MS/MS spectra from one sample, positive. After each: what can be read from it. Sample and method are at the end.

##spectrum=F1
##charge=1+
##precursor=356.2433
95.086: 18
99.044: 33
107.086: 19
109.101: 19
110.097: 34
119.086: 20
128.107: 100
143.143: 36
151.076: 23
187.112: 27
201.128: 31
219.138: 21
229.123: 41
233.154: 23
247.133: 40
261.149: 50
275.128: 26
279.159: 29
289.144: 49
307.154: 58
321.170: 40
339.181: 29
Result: Ion formula probably C19H34NO5+. (p = 0.83). tR 9.0 min.
Peak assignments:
95.086 C7H11+
99.044 C5H7O2+
107.086 C8H11+
109.101 C8H13+
119.086 C9H11+
143.143 C9H19O+
151.076 C9H11O2+
187.112 C13H15O+
261.149 C16H21O3+ (C3H13NO2 lost)
279.159 C16H23O4+ (C3H11NO lost)

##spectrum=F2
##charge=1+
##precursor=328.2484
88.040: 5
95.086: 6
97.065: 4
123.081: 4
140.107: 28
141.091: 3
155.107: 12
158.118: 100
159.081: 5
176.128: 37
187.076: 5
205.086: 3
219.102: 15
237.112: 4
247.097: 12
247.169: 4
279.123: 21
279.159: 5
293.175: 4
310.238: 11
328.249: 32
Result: [M+H]+ of C18H33NO4; probably CC(C)CC1NC(=O)CCCCCCCC(C)OC(=O)CC1O or a near isomer. (p = 0.75). tR 9.1 min.
Peak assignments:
88.040 C3H6NO2+
95.086 C7H11+
123.081 C8H11O+
140.107 C8H14NO+
155.107 C9H15O2+
158.118 C8H16NO2+
159.081 C11H11O+
176.128 C8H18NO3+
310.238 C18H32NO3+ (H2O lost)
328.249 C18H34NO4+ precursor

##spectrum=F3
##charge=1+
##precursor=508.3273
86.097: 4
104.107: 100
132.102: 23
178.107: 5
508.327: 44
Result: [M+H]+ of C28H45NO7; probably CCC=CCC=CCC=CCC=CCC=CCC(=O)OCC(O)COC(OCC[N+](C)(C)C)C(=O)[O-] or a near isomer. (p = 0.71). tR 9.1 min.
Peak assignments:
86.097 C5H12N+
104.107 C5H14NO+
132.102 C6H14NO2+
178.107 C7H16NO4+
508.327 C28H46NO7+ precursor
Structure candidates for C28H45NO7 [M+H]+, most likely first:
0.71 CCC=CCC=CCC=CCC=CCC=CCC(=O)OCC(O)COC(OCC[N+](C)(C)C)C(=O)[O-]
0.29 other

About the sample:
Source given for the study: Ocean Environmental Samples
Acquired on: Q Exactive
Method: Q Exactive LC-MS
Dataset: 220420 PlumesBlooms EnvMetabOrbi
Tags: Ocean
